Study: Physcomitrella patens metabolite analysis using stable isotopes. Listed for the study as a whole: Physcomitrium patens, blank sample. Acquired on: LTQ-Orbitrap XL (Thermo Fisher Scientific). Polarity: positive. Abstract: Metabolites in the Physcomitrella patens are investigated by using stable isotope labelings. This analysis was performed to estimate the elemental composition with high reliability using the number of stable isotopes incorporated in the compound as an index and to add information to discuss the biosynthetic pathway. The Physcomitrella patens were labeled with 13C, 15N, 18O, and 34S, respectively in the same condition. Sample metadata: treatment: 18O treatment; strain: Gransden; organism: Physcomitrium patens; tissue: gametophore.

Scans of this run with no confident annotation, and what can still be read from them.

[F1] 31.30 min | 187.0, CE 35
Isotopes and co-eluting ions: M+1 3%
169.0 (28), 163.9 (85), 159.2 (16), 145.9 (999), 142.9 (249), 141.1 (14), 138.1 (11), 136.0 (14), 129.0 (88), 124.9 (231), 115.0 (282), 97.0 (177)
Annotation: Likely inorganic or metal-containing ion. (p = 0.65)

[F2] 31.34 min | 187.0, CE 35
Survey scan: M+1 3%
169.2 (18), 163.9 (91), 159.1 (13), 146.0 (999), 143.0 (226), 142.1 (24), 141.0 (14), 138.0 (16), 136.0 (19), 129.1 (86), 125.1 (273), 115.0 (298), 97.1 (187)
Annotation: Likely inorganic or metal-containing ion. This scan alone may not settle the call. (p = 0.78)

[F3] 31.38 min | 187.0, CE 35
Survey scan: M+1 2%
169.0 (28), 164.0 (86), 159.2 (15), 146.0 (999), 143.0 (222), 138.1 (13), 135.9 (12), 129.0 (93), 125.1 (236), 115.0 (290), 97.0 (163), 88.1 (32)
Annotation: Likely inorganic or metal-containing ion. This scan alone may not settle the call. (p = 0.78)

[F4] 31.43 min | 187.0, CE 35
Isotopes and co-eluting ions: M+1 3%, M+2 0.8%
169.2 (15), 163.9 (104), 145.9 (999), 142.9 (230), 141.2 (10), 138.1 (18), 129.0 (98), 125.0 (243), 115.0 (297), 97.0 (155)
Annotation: Likely inorganic or metal-containing ion. This scan alone may not settle the call. (p = 0.78)

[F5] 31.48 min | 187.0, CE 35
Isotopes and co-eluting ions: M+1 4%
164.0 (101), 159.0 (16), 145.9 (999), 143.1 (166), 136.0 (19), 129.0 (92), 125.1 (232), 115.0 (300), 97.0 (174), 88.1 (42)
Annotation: Likely inorganic or metal-containing ion. This scan alone may not settle the call. (p = 0.78)

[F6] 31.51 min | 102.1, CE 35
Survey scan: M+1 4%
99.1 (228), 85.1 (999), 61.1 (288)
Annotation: Ion formula probably C5H12NO+.

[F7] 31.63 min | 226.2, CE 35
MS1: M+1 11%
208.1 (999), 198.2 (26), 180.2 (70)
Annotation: Ion formula C13H24NO2+; adduct and structure open. Another ion of the same compound would help confirm this.

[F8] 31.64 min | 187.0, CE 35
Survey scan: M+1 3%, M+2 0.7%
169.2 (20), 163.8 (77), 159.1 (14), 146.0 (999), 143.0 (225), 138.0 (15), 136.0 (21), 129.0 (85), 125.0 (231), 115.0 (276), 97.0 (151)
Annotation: Likely inorganic or metal-containing ion. (p = 0.65)
